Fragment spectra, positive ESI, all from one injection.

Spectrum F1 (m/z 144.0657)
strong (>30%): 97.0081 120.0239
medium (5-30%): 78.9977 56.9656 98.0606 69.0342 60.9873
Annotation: Best ion formula, uncertain: C6H10NO3+. Much of the strong signal is not assigned to this ion. It comes off at 2.9 min.

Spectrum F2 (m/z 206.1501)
strong (>30%): 86.0607 [C4H8NO+] 101.0602 [C5H9O2+] 130.0500 59.0499 [C3H7O+]
medium (5-30%): 69.0342 [C4H5O+] 144.0657 65.0390 [C5H5+]
weak (<5%): 150.0684 149.0228 115.0542 91.0546 [C7H7+] 79.0543 [C6H7+]
Annotation: Best ion formula, uncertain: C8H20N3O3+. This ion alone may not settle the call. It comes off at 2.9 min.

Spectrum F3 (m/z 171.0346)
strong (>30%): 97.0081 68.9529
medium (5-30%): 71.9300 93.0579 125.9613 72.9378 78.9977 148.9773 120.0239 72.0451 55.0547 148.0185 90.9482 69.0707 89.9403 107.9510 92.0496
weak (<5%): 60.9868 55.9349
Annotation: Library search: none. No confident formula. Fragments with one fitting formula: 92.0496 C6H6N+. It comes off at 3.2 min.

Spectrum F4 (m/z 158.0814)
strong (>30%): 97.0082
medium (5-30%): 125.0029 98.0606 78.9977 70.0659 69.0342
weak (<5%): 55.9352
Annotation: Best ion formula, uncertain: C7H12NO3+. This spectrum alone may not be enough to confirm it. Much of the strong signal is not assigned to this ion. It comes off at 3.0 min.

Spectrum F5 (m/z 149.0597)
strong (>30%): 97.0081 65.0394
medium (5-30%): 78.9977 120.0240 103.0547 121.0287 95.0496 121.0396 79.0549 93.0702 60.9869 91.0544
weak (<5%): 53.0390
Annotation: Ion formula C9H9O2+; adduct and structure open. It comes off at 2.6 min.

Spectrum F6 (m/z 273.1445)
strong (>30%): 84.0814 [C5H10N+]
medium (5-30%): 56.9657 204.9689 56.0503 [C3H6N+] 70.9807 88.9911
weak (<5%): 174.9587
Annotation: Best ion formula, uncertain: C12H21N2O5+. Likely class: Carboxylic acids and derivatives. It comes off at 2.8 min.

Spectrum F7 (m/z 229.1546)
strong (>30%): 98.0607 [C5H8NO+] 70.0659 [C4H8N+] 85.0654 [C5H9O+]
medium (5-30%): 69.0343 [C4H5O+] 67.0550 [C5H7+] 86.0605 [C4H8NO+] 179.1185 [C10H15N2O+] 95.0494 [C6H7O+] 180.1026 [C10H14NO2+] 72.9375 211.1445 [C11H19N2O2+] 212.1282 [C11H18NO3+] 55.0547 [C4H7+] 91.0544 [C7H7+] 79.0548 [C6H7+] 95.0857 [C7H11+] 81.0702 [C6H9+]
weak (<5%): 127.0754 [C7H11O2+] 55.9348 100.0761 [C5H10NO+]
Annotation: Best ion formula, uncertain: C11H21N2O3+. It comes off at 3.3 min.

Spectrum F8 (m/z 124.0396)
strong (>30%): 112.0397 124.0396 [C6H6NO2+ (precursor)] 111.0210 96.0450 [C5H6NO+] 80.0501 [C5H6N+] 56.9656
medium (5-30%): 79.0545 81.0701 60.9583 68.0500 [C4H6N+] 55.0548 95.0499 67.0545 88.0235 82.0737 78.0340 [C5H4N+]
weak (<5%): 81.0103 79.0181 [C5H3O+] 68.0120 97.0648 53.0393 [C4H5+] 90.0194 68.0731
Annotation: Ion C6H6NO2+, likely [M+H]+ of C6H5NO2; structure open. Likely class: Pyridines and derivatives. It comes off at 3.1 min.
Candidates, with the chance of each: nicotinic acid, O=C(O)c1cccnc1 as [M+H]+ 19% | 1-(hydroxymethyl)pyrrole-2-carboxylic acid, O=C(O)c1cccn1CO as [M+H-H2O]+ 3% | other 78%

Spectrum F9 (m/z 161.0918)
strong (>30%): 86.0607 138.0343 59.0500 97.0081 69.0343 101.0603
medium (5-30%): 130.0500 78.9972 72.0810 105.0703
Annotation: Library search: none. No confident formula. Precursor loses CH5N to 130.0500, C2H5NO2 to 86.0607. Fragments with one fitting formula: 130.0500 C5H8NO3+, 101.0603 C5H9O2+, 86.0607 C4H8NO+, 72.0810 C4H10N+. It comes off at 2.9 min.

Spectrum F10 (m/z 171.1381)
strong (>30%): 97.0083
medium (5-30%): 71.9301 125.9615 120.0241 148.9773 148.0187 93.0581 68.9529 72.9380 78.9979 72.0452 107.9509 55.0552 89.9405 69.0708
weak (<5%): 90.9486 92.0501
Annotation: Ion C10H19O2+, likely [M+H]+ of C10H18O2; structure open. Much of the strong signal is not assigned to this ion. It comes off at 2.8 min.

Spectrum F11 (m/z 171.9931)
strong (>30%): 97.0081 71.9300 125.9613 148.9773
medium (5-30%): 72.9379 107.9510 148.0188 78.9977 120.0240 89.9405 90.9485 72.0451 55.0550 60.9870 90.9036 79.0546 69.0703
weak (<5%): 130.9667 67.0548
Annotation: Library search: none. No confident formula. It comes off at 2.6 min.

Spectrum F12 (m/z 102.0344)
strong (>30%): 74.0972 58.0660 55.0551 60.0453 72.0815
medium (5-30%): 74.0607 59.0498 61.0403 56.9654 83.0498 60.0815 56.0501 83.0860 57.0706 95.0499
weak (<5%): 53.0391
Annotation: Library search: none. No confident formula. It comes off at 2.6 min.

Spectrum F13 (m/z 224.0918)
strong (>30%): 72.9378 132.0810 [C9H10N+] 56.9430 131.9745 105.0703 [C8H9+] 91.0546 [C7H7+] 90.9483 113.9640
medium (5-30%): 178.0864 [C10H12NO2+] 79.0549 [C6H7+] 117.0577 [C8H7N+•] 149.0233 [C8H5O3+] 103.0547 [C8H7+] 130.0654 [C9H8N+] 93.0704 [C7H9+] 159.9694 108.9586 95.0496 [C6H7O+] 115.0546 [C9H7+] 65.0393 [C5H5+] 55.9348 53.0390 [C4H5+] 121.0285 [C7H5O2+] 132.9589
Annotation: Ion C11H14NO4+, likely [M+H]+ of C11H13NO4; structure open. Likely class: Carboxylic acids and derivatives. It comes off at 2.8 min.

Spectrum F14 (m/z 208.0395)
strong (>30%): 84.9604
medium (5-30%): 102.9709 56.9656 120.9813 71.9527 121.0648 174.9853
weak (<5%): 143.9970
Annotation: Reads as inorganic or metal-containing ion. It comes off at 3.2 min.

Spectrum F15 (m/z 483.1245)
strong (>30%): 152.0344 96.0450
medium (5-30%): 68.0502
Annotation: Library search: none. Candidate ion formulas, none certain: C20H23N2O12+ (75% of fragment height). If right, neutral C20H22N2O12, [M+H]+. Under C20H23N2O12+: fragments: 152.0344 C7H6NO3+, 96.0450 C5H6NO+, 68.0502 C4H6N+. It comes off at 2.6 min.

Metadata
Acquired on: Thermo-Fisher Q-Orbitrap MS/MS
Preparation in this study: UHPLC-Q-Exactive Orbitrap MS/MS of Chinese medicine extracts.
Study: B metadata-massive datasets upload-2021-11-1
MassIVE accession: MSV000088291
